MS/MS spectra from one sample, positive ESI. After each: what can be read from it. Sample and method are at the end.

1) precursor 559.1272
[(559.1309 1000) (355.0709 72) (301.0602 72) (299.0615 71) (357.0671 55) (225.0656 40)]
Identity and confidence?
Likely siloxane background ion. This scan alone may not settle the call. Confidence 0.92. Observed at 8.3 min.

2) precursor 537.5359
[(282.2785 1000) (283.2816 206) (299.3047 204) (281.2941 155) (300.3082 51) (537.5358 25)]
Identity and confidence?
Tentatively N-[2-(hexadecanoylamino)ethyl]hexadecanamide, CCCCCCCCCCCCCCCC(=O)NCCNC(=O)CCCCCCCCCCCCCCC or a related isomer (C34H68N2O2, [M+H]+). Likely class: Fatty Acyls. Confidence 0.68. Observed at 9.7 min.
Assigned peaks: m/z 537.5358 C34H69N2O2+ precursor | m/z 299.3047 C18H39N2O+ | m/z 282.2785 C18H36NO+ | m/z 281.2941 C18H37N2+
Chance of each structure for C34H68N2O2 [M+H]+: N-[2-(hexadecanoylamino)ethyl]hexadecanamide, CCCCCCCCCCCCCCCC(=O)NCCNC(=O)CCCCCCCCCCCCCCC, p=0.68 | not listed, p=0.32

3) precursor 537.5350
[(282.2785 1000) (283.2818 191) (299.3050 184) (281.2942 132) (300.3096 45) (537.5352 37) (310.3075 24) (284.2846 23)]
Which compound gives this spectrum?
Tentatively N-[2-(hexadecanoylamino)ethyl]hexadecanamide, CCCCCCCCCCCCCCCC(=O)NCCNC(=O)CCCCCCCCCCCCCCC or a related isomer (C34H68N2O2, [M+H]+). Likely class: Fatty Acyls. Confidence 0.68. Observed at 9.8 min.
Assigned peaks: m/z 537.5352 C34H69N2O2+ precursor | m/z 299.3050 C18H39N2O+ | m/z 282.2785 C18H36NO+ | m/z 281.2942 C18H37N2+
Chance of each structure for C34H68N2O2 [M+H]+: N-[2-(hexadecanoylamino)ethyl]hexadecanamide, CCCCCCCCCCCCCCCC(=O)NCCNC(=O)CCCCCCCCCCCCCCC, p=0.68 | not listed, p=0.32

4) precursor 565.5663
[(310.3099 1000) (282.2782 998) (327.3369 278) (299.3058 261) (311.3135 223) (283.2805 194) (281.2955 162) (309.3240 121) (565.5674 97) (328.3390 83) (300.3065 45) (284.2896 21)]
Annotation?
[M+H]+ of C36H72N2O2; probably N-[2-(hexadecanoylamino)ethyl]octadecanamide, CCCCCCCCCCCCCCCCCC(=O)NCCNC(=O)CCCCCCCCCCCCCCC or a near isomer. Likely class: Fatty Acyls. Confidence 0.73. Observed at 10.1 min.
Assigned peaks: m/z 565.5674 C36H73N2O2+ precursor | m/z 327.3369 C20H43N2O+ | m/z 310.3099 C20H40NO+ | m/z 309.3240 C20H41N2+ | m/z 299.3058 C18H39N2O+ | m/z 282.2782 C18H36NO+ | m/z 281.2955 C18H37N2+
Chance of each structure for C36H72N2O2 [M+H]+: N-[2-(hexadecanoylamino)ethyl]octadecanamide, CCCCCCCCCCCCCCCCCC(=O)NCCNC(=O)CCCCCCCCCCCCCCC, p=0.73 | not listed, p=0.27

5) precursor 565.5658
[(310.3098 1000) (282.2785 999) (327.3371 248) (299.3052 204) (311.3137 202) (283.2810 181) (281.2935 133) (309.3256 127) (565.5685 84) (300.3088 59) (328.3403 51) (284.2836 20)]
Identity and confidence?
[M+H]+ of C36H72N2O2; probably N-[2-(hexadecanoylamino)ethyl]octadecanamide, CCCCCCCCCCCCCCCCCC(=O)NCCNC(=O)CCCCCCCCCCCCCCC or a near isomer. Confidence 0.73. Observed at 10.1 min.
Assigned peaks: m/z 565.5685 C36H73N2O2+ precursor | m/z 327.3371 C20H43N2O+ | m/z 310.3098 C20H40NO+ | m/z 309.3256 C20H41N2+ | m/z 299.3052 C18H39N2O+ | m/z 282.2785 C18H36NO+ | m/z 281.2935 C18H37N2+
Chance of each structure for C36H72N2O2 [M+H]+: N-[2-(hexadecanoylamino)ethyl]octadecanamide, CCCCCCCCCCCCCCCCCC(=O)NCCNC(=O)CCCCCCCCCCCCCCC, p=0.73 | not listed, p=0.27

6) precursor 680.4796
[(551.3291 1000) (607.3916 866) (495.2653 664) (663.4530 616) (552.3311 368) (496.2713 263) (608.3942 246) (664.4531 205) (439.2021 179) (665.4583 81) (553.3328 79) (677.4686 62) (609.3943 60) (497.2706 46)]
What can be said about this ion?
Ion formula probably C42H67NO4P+. Likely class: Organic phosphoric acids and derivatives. Confidence 0.86. Observed at 10.5 min.
Assigned peaks: m/z 664.4531 C41H63NO4P+ (CH4 lost) | m/z 663.4530 C42H64O4P+ (NH3 lost) | m/z 607.3916 C38H56O4P+ (C4H11N lost) | m/z 551.3291 C34H48O4P+ | m/z 495.2653 C30H40O4P+ | m/z 439.2021 C26H32O4P+

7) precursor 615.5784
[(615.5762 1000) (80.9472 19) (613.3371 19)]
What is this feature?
Ion formula C38H76N2NaO2+; adduct and structure open. This ion alone may not settle the call. Observed at 10.6 min.

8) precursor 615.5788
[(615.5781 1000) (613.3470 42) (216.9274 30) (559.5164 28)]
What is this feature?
Ion formula C38H76N2NaO2+; adduct and structure open. This ion alone may not settle the call. Observed at 10.6 min.

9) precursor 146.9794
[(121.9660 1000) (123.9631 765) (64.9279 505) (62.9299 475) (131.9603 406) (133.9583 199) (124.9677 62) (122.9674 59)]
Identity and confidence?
Likely inorganic or metal-containing ion. Confidence 0.80. Observed at 12.2 min.

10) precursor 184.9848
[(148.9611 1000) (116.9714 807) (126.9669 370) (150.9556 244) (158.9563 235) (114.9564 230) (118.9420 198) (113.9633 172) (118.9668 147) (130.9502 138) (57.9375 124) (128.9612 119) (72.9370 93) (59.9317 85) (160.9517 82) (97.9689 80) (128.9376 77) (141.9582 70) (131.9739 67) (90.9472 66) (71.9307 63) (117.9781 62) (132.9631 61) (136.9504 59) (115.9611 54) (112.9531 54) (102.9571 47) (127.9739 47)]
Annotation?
Likely inorganic or metal-containing ion. Confidence 0.80. Observed at 12.2 min.

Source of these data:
MS platform: impact
Run type: blank
Repository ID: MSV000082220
